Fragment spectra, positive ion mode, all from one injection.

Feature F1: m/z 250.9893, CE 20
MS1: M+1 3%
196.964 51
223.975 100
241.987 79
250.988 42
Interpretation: Reads as inorganic or metal-containing ion. (p = 0.80). It comes off at 9 s.

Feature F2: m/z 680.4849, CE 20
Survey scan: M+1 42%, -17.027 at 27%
607.394 26 C38H56O4P+ (C4H11N lost)
663.452 100 C42H64O4P+ (NH3 lost)
664.458 47
665.465 11
Interpretation: Tentatively Tris(2,4-di-tert-butylphenyl)phosphate, CC(C)(C)c1ccc(OP(=O)(Oc2ccc(C(C)(C)C)cc2C(C)(C)C)Oc2ccc(C(C)(C)C)cc2C(C)(C)C)c(C(C)(C)C)c1 or a related isomer (C42H63O4P, [M+NH4]+). (p = 0.67). It comes off at 27 s.
Chance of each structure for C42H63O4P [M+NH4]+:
  33% Tris(2,4-di-tert-butylphenyl)phosphate, CC(C)(C)c1ccc(OP(=O)(Oc2ccc(C(C)(C)C)cc2C(C)(C)C)Oc2ccc(C(C)(C)C)cc2C(C)(C)C)c(C(C)(C)C)c1
  67% not listed

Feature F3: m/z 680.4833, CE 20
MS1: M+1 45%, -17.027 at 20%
607.394 17 C38H56O4P+ (C4H11N lost)
663.453 100 C42H64O4P+ (NH3 lost)
664.460 42
665.463 11
Interpretation: Tentatively Tris(2,4-di-tert-butylphenyl)phosphate, CC(C)(C)c1ccc(OP(=O)(Oc2ccc(C(C)(C)C)cc2C(C)(C)C)Oc2ccc(C(C)(C)C)cc2C(C)(C)C)c(C(C)(C)C)c1 or a related isomer (C42H63O4P, [M+NH4]+). (p = 0.67). It comes off at 29 s.
Chance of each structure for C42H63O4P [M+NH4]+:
  33% Tris(2,4-di-tert-butylphenyl)phosphate, CC(C)(C)c1ccc(OP(=O)(Oc2ccc(C(C)(C)C)cc2C(C)(C)C)Oc2ccc(C(C)(C)C)cc2C(C)(C)C)c(C(C)(C)C)c1
  67% not listed

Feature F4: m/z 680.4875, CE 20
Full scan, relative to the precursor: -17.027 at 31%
607.391 17 C38H56O4P+ (C4H11N lost)
663.453 100 C42H64O4P+ (NH3 lost)
664.455 42
665.459 10
Interpretation: Tentatively Tris(2,4-di-tert-butylphenyl)phosphate, CC(C)(C)c1ccc(OP(=O)(Oc2ccc(C(C)(C)C)cc2C(C)(C)C)Oc2ccc(C(C)(C)C)cc2C(C)(C)C)c(C(C)(C)C)c1 or a related isomer (C42H63O4P, [M+NH4]+). (p = 0.67). It comes off at 36 s.
Chance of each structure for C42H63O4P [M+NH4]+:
  33% Tris(2,4-di-tert-butylphenyl)phosphate, CC(C)(C)c1ccc(OP(=O)(Oc2ccc(C(C)(C)C)cc2C(C)(C)C)Oc2ccc(C(C)(C)C)cc2C(C)(C)C)c(C(C)(C)C)c1
  67% not listed

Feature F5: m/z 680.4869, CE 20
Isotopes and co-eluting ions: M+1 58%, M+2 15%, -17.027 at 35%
607.389 17 C38H56O4P+ (C4H11N lost)
663.454 100 C42H64O4P+ (NH3 lost)
664.458 48
665.461 12
Interpretation: Tentatively Tris(2,4-di-tert-butylphenyl)phosphate, CC(C)(C)c1ccc(OP(=O)(Oc2ccc(C(C)(C)C)cc2C(C)(C)C)Oc2ccc(C(C)(C)C)cc2C(C)(C)C)c(C(C)(C)C)c1 or a related isomer (C42H63O4P, [M+NH4]+). (p = 0.67). It comes off at 52 s.
Chance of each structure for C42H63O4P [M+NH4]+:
  33% Tris(2,4-di-tert-butylphenyl)phosphate, CC(C)(C)c1ccc(OP(=O)(Oc2ccc(C(C)(C)C)cc2C(C)(C)C)Oc2ccc(C(C)(C)C)cc2C(C)(C)C)c(C(C)(C)C)c1
  67% not listed

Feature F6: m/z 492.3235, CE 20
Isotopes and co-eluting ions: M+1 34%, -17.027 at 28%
109.076 16
363.172 51 C20H28O4P+ (C8H19N lost)
419.234 47 C24H36O4P+ (C4H11N lost)
475.298 100 C28H44O4P+ (NH3 lost)
476.300 23
Interpretation: Tentative composition C28H47NO4P+. (p = 0.57). It comes off at 68 s.
Chance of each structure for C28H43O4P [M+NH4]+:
  46% bis(2,4-ditert-butylphenyl) hydrogen phosphate, CC(C)(C)c1ccc(OP(=O)(O)Oc2ccc(C(C)(C)C)cc2C(C)(C)C)c(C(C)(C)C)c1
  54% not listed

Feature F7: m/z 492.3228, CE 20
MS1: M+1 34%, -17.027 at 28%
307.109 7 C16H20O4P+ (C12H27N lost)
363.172 64 C20H28O4P+ (C8H19N lost)
364.177 14
419.235 56 C24H36O4P+ (C4H11N lost)
420.240 15
475.299 100 C28H44O4P+ (NH3 lost)
476.302 30
477.303 5
492.323 4 C28H47NO4P+ (precursor)
Interpretation: Tentative composition C28H47NO4P+. (p = 0.57). It comes off at 70 s.
Chance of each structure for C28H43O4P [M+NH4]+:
  46% bis(2,4-ditert-butylphenyl) hydrogen phosphate, CC(C)(C)c1ccc(OP(=O)(O)Oc2ccc(C(C)(C)C)cc2C(C)(C)C)c(C(C)(C)C)c1
  54% not listed

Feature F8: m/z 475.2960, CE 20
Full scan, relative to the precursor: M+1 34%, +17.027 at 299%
307.109 33 C16H20O4P+ (C12H24 lost)
363.173 100 C20H28O4P+ (C8H16 lost)
364.174 28
419.235 57 C24H36O4P+ (C4H8 lost)
475.299 75 C28H44O4P+ (precursor)
Interpretation: Tentatively bis(2,4-ditert-butylphenyl) hydrogen phosphate, CC(C)(C)c1ccc(OP(=O)(O)Oc2ccc(C(C)(C)C)cc2C(C)(C)C)c(C(C)(C)C)c1 (C28H43O4P, [M+H]+). Class: Organic phosphoric acids and derivatives. (p = 0.56). It comes off at 70 s.
Chance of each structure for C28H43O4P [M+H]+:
  56% bis(2,4-ditert-butylphenyl) hydrogen phosphate, CC(C)(C)c1ccc(OP(=O)(O)Oc2ccc(C(C)(C)C)cc2C(C)(C)C)c(C(C)(C)C)c1
  44% not listed

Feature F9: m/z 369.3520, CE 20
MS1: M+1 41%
95.086 34 C7H11+
109.102 25 C8H13+
118.085 26
369.351 100 C27H45+ (precursor)
Interpretation: Tentatively 5-beta-cholestan-3-beta,6-beta-diol, CC(C)CCCC(C)C1CCC2C3CC(O)C4CC(O)CCC4(C)C3CCC12C or a related isomer (C27H48O2, [M+H-2H2O]+). Class: Steroids and steroid derivatives. This scan alone may not settle the call. (p = 0.65). It comes off at 72 s.

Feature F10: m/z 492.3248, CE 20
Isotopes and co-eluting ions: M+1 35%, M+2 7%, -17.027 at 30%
307.110 11 C16H20O4P+ (C12H27N lost)
308.115 2
363.172 74 C20H28O4P+ (C8H19N lost)
364.176 15
365.178 2
419.235 56 C24H36O4P+ (C4H11N lost)
420.239 15
421.240 3
459.263 1
475.298 100 C28H44O4P+ (NH3 lost)
476.300 32
477.303 5
492.324 3 C28H47NO4P+ (precursor)
Interpretation: C28H47NO4P+; most likely C28H43O4P as [M+NH4]+. No structure assigned. Class: Organic phosphoric acids and derivatives. This ion alone may not settle the call. (p = 0.83). It comes off at 76 s.

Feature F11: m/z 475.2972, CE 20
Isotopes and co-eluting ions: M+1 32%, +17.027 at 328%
307.110 43 C16H20O4P+ (C12H24 lost)
363.173 100 C20H28O4P+ (C8H16 lost)
364.175 26
419.234 40 C24H36O4P+ (C4H8 lost)
475.296 69 C28H44O4P+ (precursor)
Interpretation: Tentatively bis(2,4-ditert-butylphenyl) hydrogen phosphate, CC(C)(C)c1ccc(OP(=O)(O)Oc2ccc(C(C)(C)C)cc2C(C)(C)C)c(C(C)(C)C)c1 (C28H43O4P, [M+H]+). Class: Organic phosphoric acids and derivatives. (p = 0.57). It comes off at 77 s.
Chance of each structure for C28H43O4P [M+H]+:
  57% bis(2,4-ditert-butylphenyl) hydrogen phosphate, CC(C)(C)c1ccc(OP(=O)(O)Oc2ccc(C(C)(C)C)cc2C(C)(C)C)c(C(C)(C)C)c1
  43% not listed

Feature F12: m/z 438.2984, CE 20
71.086 11 C5H11+
95.086 12 C7H11+
98.984 14 H4O4P+
155.009 100 C3H8O5P+
419.257 23
421.272 78 C21H42O6P+ (NH3 lost)
422.277 19
Interpretation: C21H45NO6P+; most likely C21H41O6P as [M+NH4]+. No structure assigned. This ion alone may not settle the call. (p = 0.70). It comes off at 81 s.

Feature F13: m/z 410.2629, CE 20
95.086 27 C7H11+
155.009 100 C3H8O5P+
239.235 19 C16H31O+ (C3H10NO5P lost)
393.240 99 C19H38O6P+ (NH3 lost)
394.243 26
Interpretation: Tentative composition C19H41NO6P+. (p = 0.62). It comes off at 82 s.
Chance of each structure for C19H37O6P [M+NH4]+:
  37% CPA(16:0/0:0), CCCCCCCCCCCCCCCC(=O)OCC1COP(=O)(O)O1
  63% not listed

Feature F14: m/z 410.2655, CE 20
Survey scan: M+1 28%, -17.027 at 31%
67.054 4
71.086 16 C5H11+
81.070 6 C6H9+
83.086 5 C6H11+
85.101 12 C6H13+
95.085 12 C7H11+
97.102 5 C7H13+
98.984 11 H4O4P+
109.101 8 C8H13+
123.117 3
155.009 100 C3H8O5P+
239.237 12 C16H31O+ (C3H10NO5P lost)
240.239 3
393.241 100 C19H38O6P+ (NH3 lost)
394.245 25
395.246 4
Interpretation: Tentatively CPA(16:0/0:0), CCCCCCCCCCCCCCCC(=O)OCC1COP(=O)(O)O1 or a related isomer (C19H37O6P, [M+NH4]+). (p = 0.68). It comes off at 84 s.
Chance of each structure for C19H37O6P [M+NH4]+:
  68% CPA(16:0/0:0), CCCCCCCCCCCCCCCC(=O)OCC1COP(=O)(O)O1
  32% not listed

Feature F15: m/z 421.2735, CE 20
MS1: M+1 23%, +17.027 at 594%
69.070 17 C5H9+
83.085 19 C6H11+
95.086 24 C7H11+
98.984 21 H4O4P+
155.010 100 C3H8O5P+
171.136 28 C10H19O2+
405.276 18
421.270 21 C21H42O6P+ (precursor)
Interpretation: Tentatively the lipid LPA O-18:2 (C21H41O6P, [M+H]+). (p = 0.51). It comes off at 85 s.

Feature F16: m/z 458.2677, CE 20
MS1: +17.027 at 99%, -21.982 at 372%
95.086 40 C7H11+
155.009 100
269.227 37 C20H29+ (CH13NNaO6P lost)
287.236 98
289.253 48 C20H33O+ (CH9NNaO5P lost)
441.238 54 C21H39NaO6P+ (NH3 lost)
443.256 36
Interpretation: Tentative composition C21H42NNaO6P+. This ion alone may not settle the call. (p = 0.75). It comes off at 85 s.

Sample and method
Sample origin: Homo sapiens
Instrument: Bruker Impact II QqTOF
Clinical group: compensated NAFLD-related cirrhosis
Method: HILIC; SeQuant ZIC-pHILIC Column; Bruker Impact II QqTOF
Material: serum
Run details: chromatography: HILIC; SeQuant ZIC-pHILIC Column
Dataset: Cirrhosis-related metabolomics study
